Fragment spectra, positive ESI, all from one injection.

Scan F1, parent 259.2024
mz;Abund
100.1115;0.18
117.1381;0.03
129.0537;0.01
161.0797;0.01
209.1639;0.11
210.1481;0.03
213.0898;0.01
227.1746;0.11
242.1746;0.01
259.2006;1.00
Mass differences fit CH4O to 227.1746. Low-mass fragments fit 117.1381 C6H17N2+, 100.1115 C6H14N+. No formula scored well. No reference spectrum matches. RT 165 s.

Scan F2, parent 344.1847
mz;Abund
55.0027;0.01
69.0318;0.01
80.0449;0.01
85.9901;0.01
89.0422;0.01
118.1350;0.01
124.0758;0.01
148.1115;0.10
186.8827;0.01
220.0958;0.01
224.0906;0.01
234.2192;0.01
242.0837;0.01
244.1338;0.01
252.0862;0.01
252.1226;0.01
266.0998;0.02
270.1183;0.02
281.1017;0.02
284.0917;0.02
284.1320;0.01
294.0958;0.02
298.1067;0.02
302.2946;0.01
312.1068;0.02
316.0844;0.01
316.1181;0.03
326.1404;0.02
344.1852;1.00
Ion formula C20H26NO4+; adduct and structure open. RT 224 s.

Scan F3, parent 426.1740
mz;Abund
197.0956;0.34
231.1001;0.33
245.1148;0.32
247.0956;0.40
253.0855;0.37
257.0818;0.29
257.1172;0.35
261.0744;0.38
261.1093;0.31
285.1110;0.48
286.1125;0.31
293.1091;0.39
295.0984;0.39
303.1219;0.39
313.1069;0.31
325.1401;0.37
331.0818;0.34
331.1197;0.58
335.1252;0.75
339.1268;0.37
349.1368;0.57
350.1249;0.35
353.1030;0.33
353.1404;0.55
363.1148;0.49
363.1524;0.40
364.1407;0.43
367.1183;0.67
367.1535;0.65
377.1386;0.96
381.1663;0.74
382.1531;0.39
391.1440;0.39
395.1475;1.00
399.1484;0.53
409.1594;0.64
Tentative composition C20H28NO9+. Another ion of the same compound would help confirm this. Some main peaks are unassigned, so the spectrum may be mixed. RT 244 s.

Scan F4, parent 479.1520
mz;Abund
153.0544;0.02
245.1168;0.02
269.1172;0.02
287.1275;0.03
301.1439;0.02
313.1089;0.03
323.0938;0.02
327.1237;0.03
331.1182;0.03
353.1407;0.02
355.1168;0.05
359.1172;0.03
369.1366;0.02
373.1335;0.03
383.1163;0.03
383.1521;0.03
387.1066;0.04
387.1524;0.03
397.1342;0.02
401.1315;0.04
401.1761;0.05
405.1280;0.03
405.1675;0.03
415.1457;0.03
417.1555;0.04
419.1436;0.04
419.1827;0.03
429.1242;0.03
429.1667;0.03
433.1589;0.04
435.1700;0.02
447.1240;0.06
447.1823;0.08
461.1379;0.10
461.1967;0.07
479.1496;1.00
Mass differences fit CH4O to 447.1240. Low-mass fragments fit 153.0544 C8H9O3+. No formula scored well. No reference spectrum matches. RT 270 s.

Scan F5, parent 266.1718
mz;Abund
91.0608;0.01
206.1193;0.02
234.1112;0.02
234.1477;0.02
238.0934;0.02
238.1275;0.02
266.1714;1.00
Ion formula C13H25NNaO3+; adduct and structure open. Another ion of the same compound would help confirm this. RT 394 s.

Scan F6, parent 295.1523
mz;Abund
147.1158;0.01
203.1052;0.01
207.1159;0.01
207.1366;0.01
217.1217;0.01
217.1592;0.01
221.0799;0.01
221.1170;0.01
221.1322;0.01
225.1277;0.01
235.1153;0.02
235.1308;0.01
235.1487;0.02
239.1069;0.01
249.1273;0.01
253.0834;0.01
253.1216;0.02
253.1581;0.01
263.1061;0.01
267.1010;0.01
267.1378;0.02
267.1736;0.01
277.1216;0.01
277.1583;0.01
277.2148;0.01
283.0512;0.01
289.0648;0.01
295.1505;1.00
Likely calcium adduct ion: CaC14H27N2S+. RT 487 s.

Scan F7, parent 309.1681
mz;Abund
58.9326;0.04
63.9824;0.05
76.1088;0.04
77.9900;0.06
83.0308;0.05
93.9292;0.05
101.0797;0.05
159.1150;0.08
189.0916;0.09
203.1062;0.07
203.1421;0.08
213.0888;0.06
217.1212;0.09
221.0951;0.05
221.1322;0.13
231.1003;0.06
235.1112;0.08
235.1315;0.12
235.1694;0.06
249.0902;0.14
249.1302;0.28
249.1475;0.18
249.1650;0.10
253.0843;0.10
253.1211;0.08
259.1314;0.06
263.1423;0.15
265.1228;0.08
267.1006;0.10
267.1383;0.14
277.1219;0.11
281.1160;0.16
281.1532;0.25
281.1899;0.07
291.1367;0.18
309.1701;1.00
Mass differences fit C2H4O2 to 249.1475. Ion formula C17H25O5+; adduct and structure open. A better scan would help confirm this. RT 496 s.

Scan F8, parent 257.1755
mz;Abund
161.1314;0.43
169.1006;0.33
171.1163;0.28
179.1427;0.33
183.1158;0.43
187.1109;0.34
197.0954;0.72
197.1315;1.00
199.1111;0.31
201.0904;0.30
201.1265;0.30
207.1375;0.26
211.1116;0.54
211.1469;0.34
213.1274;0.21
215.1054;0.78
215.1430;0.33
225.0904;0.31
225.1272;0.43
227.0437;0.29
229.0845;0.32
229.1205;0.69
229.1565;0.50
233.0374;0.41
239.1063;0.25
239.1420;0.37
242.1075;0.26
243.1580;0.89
No formula scored well. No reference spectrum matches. RT 514 s.

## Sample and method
Source given for the study: environmental samples
Acquired on: Q Exactive
Sample metadata: setting: Station M, Pacific, deep water (>500 m); material: deep seawater dissolved organic matter
Title: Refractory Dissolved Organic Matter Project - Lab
